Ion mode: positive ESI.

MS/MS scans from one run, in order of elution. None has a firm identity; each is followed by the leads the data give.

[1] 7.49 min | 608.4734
60-100%: 309.2791 [C20H37O2+]
5-25%: 310.2834, 608.4750 [C32H66NO9+ (precursor)], 591.4486, 311.2930 [C20H39O2+], 133.0849, 592.4517
0-5%: 177.1109, 606.3850, 605.8558, 605.3728, 312.3003
-> Tentative composition C32H66NO9+. This ion alone may not settle the call.

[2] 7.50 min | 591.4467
60-100%: 309.2794 [C20H37O2+]
5-25%: 310.2810, 591.4463 [C32H63O9+ (precursor)], 311.2896
0-5%: 588.4498, 89.0586, 133.0860, 177.1112, 589.3762, 589.4293, 312.2960
-> Likely formula C32H62O9 ([M+H]+, ion C32H63O9+). Likely class: Fatty Acyls.
Ranked candidates for C32H62O9 [M+H]+: 0.18 CCCCCCCCC=CCCCCCCCC(=O)OCCOCCOCCOCCOCCOCCOCCO (in silico) | 0.82 not listed

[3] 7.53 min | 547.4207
60-100%: 309.2783 [C20H37O2+]
25-60%: 310.2799
5-25%: 544.4261, 249.0422, 545.3945, 133.0863, 311.2940 [C20H39O2+]
0-5%: 513.2897, 89.0583, 215.1279, 545.3401, 312.3030, 205.0144, 514.2896, 515.3169
-> [M+H]+ of C30H58O8; a weak lead is CCCCCCCCC=CCCCCCCCC(=O)OCCOCCOCCOCCOCCOCCO or something close to it.
Ranked candidates for C30H58O8 [M+H]+: 0.52 CCCCCCCCC=CCCCCCCCC(=O)OCCOCCOCCOCCOCCOCCO | 0.48 not listed

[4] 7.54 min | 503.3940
60-100%: 309.2795 [C20H37O2+]
25-60%: 310.2840
5-25%: 313.2744 [C19H37O3+], 483.3700, 227.1276 [C12H19O4+], 245.1404
0-5%: 314.2767, 311.2849, 133.0846, 125.0953, 484.3644, 501.2990, 503.4001
-> Likely formula C28H54O7 ([M+H]+, ion C28H55O7+). This ion alone may not settle the call.

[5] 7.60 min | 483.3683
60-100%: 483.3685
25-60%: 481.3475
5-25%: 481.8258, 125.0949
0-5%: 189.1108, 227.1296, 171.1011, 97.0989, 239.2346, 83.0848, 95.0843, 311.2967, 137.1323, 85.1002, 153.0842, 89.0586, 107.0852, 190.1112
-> Tentative composition C28H51O6+. A better scan would help confirm this.

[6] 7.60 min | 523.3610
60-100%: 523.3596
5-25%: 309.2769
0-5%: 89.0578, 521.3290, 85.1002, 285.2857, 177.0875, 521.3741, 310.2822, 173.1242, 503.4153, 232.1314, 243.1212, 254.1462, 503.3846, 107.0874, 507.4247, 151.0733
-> Tentative composition C28H52NaO7+. A better scan would help confirm this.

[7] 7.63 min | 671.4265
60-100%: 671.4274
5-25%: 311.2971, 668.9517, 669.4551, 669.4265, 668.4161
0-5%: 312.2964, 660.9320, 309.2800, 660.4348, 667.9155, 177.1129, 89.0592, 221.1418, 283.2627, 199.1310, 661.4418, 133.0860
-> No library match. No formula scored well. Small ions: 133.0860 C6H13O3+, 89.0592 C4H9O2+. Possible markers: 89.0592 (polyethylene glycol unit).

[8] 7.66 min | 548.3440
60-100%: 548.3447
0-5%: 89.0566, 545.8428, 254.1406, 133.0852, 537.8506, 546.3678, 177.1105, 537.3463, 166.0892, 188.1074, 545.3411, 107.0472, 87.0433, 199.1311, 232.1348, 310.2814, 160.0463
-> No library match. No formula scored well. Small ions: 87.0433 C4H7O2+.

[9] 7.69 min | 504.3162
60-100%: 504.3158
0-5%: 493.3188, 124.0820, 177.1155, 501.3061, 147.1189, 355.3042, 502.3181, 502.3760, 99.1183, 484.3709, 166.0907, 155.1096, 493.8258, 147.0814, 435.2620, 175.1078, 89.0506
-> Tentative composition C25H46NO9+. A better scan would help confirm this.

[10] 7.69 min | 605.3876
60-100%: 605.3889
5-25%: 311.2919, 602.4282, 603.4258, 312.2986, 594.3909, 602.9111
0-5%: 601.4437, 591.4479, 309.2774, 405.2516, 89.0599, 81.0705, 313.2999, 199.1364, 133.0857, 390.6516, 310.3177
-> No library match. No formula scored well. Small ions: 133.0857 C6H13O3+, 89.0599 C4H9O2+.

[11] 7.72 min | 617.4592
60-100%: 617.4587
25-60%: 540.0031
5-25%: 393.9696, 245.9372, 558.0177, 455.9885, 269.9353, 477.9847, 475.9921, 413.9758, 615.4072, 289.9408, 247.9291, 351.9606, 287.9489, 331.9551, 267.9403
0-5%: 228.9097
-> The ion is C32H66NaO9+. This ion alone may not settle the call.

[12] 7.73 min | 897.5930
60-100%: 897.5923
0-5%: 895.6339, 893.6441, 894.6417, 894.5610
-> Tentative composition C44H90KO15+. This ion alone may not settle the call.

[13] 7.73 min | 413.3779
60-100%: 413.3780 [C29H49O+ (precursor)], 395.3663 [C29H47+ (loss of H2O)]
5-25%: 159.1158 [C12H15+], 396.3705, 173.1317 [C13H17+], 161.1314 [C12H17+], 411.3076, 147.1189, 187.1531, 123.1148, 135.1194, 255.2102 [C19H27+], 185.1320 [C14H17+], 177.1274 [C12H17O+], 119.0862 [C9H11+], 227.1744, 215.1794 [C16H23+], 160.1198
-> The ion is C29H49O+. A better scan would help confirm this.

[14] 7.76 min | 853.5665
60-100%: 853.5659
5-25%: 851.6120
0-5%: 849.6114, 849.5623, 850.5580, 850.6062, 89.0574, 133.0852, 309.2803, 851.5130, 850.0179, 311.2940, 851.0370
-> Tentative composition C42H86KO14+. This ion alone may not settle the call.

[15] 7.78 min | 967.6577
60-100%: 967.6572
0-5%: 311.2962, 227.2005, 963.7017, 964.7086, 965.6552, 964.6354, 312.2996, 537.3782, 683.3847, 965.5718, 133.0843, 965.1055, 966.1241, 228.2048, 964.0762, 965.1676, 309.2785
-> Tentative composition C48H96NaO17+. This ion alone may not settle the call.

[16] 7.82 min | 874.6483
60-100%: 311.2942 [C20H39O2+]
25-60%: 874.6483 [C44H92NO15+ (precursor)]
5-25%: 312.2988, 871.5807, 872.5788, 595.3329, 133.0840
0-5%: 89.0592 [C4H9O2+], 309.2710, 227.1979, 871.0296, 858.6426, 857.6229, 870.5518, 871.5074, 177.1128, 313.3002, 310.2932
-> Likely formula C44H88O15 ([M+NH4]+, ion C44H92NO15+). A better scan would help confirm this.
Ranked candidates for C44H88O15 [M+NH4]+: 0.17 CCCCCCCCCCCCCCCCCC(=O)OCCOCCOCCOCCOCCOCCOCCOCCOCCOCCOCCOCCOCCO (in silico) | 0.83 not listed

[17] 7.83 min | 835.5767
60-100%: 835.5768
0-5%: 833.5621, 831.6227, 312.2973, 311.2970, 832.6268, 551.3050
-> Tentative composition C42H84NaO14+. This ion alone may not settle the call.

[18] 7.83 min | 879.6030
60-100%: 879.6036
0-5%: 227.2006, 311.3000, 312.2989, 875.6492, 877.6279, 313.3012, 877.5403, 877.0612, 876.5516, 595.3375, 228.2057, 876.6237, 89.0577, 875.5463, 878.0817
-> Tentative composition C44H88NaO15+. This ion alone may not settle the call.

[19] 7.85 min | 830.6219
60-100%: 311.2953 [C20H39O2+]
25-60%: 830.6208 [C42H88NO14+ (precursor)], 827.5427
5-25%: 184.0742, 312.2963, 828.5445, 827.7000, 133.0858 [C6H13O3+], 828.0296, 769.5715, 551.3060
0-5%: 828.7070, 89.0577, 177.1116 [C8H17O4+], 827.0164, 770.5687, 309.2818, 797.0199
-> [M+NH4]+ of C42H84O14; a weak lead is CCCCCCCCCCCCCCCCCC(=O)OCCOCCOCCOCCOCCOCCOCCOCCOCCOCCOCCOCCO or something close to it. Likely class: Fatty Acyls. A better scan would help confirm this.
Ranked candidates for C42H84O14 [M+NH4]+: 0.67 CCCCCCCCCCCCCCCCCC(=O)OCCOCCOCCOCCOCCOCCOCCOCCOCCOCCOCCOCCO | 0.33 not listed

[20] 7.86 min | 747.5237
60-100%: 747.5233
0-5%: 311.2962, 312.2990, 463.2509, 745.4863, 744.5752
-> Tentative composition C38H76NaO12+. A better scan would help confirm this.

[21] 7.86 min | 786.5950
60-100%: 311.2950 [C20H39O2+]
25-60%: 786.5947 [C40H84NO13+ (precursor)]
5-25%: 312.2980, 184.0724, 769.5667 [C40H81O13+ (loss of NH3)], 89.0572, 133.0851 [C6H13O3+]
0-5%: 313.3029, 507.2771, 770.5658, 783.5082, 784.5049, 725.5308, 309.2805, 784.5774, 227.2011
-> Tentative composition C40H84NO13+. This ion alone may not settle the call.

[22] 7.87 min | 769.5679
60-100%: 311.2946 [C20H39O2+]
5-25%: 769.5680 [C40H81O13+ (precursor)], 312.2986, 133.0865 [C6H13O3+], 767.4929, 177.1121 [C8H17O4+]
0-5%: 766.5018, 89.0581, 313.3007, 171.1394, 765.5127, 443.3869
-> Likely formula C40H80O13 ([M+H]+, ion C40H81O13+). A better scan would help confirm this.
Ranked candidates for C40H80O13 [M+H]+: 0.38 CCCCCCCCCCCCCCCCCC(=O)OCCOCCOCCOCCOCCOCCOCCOCCOCCOCCOCCO | 0.62 not listed

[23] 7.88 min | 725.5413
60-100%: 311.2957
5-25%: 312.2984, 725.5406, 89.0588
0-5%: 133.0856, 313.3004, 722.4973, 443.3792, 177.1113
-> Tentative composition C38H77O12+. This ion alone may not settle the call.

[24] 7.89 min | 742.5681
60-100%: 311.2949 [C20H39O2+]
25-60%: 742.5660 [C38H80NO12+ (precursor)]
5-25%: 312.2978, 133.0860 [C6H13O3+], 739.4818, 89.0593 [C4H9O2+], 463.2505
0-5%: 726.5447, 725.5441, 740.4836, 682.5209, 313.3026, 177.1122, 738.9576
-> [M+NH4]+ of C38H76O12; a weak lead is CCCCCCCCCCCCCCCCCC(=O)OCCOCCOCCOCCOCCOCCOCCOCCOCCOCCO or something close to it. Likely class: Fatty Acyls.
Ranked candidates for C38H76O12 [M+NH4]+: 0.67 CCCCCCCCCCCCCCCCCC(=O)OCCOCCOCCOCCOCCOCCOCCOCCOCCOCCO | 0.33 not listed

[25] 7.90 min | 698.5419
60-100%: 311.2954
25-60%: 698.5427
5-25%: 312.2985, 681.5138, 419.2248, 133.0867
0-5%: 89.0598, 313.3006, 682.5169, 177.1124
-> Tentative composition C36H76NO11+.
